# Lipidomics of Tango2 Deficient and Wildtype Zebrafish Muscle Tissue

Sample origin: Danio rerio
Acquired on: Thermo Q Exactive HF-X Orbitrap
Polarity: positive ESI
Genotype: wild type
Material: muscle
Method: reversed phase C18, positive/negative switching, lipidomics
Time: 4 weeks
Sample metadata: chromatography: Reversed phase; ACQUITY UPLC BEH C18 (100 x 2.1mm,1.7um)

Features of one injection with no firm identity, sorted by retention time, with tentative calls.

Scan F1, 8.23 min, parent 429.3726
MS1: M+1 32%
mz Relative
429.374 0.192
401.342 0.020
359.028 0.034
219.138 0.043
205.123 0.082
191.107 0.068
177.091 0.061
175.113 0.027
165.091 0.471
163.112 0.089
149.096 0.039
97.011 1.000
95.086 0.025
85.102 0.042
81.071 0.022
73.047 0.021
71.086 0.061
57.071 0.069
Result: Ion formula C29H49O2+; adduct and structure open. Much of the strong signal is not assigned to this ion.

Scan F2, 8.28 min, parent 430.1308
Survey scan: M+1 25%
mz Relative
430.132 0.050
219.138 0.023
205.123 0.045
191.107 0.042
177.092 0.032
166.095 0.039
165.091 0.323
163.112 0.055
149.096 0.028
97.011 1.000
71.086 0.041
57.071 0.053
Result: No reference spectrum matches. No formula scored well. Fragments with one fitting formula: 163.112 C11H15O+, 57.071 C4H9+.

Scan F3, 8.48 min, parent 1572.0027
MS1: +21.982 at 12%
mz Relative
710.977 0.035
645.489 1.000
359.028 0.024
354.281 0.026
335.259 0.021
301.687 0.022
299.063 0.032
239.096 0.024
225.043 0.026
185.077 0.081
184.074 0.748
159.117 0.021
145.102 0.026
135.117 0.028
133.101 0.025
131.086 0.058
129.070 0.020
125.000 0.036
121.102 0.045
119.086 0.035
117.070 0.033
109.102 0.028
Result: Tentative composition C90H145N2O16P2+. This ion alone may not settle the call. Much of the strong signal is not assigned to this ion.
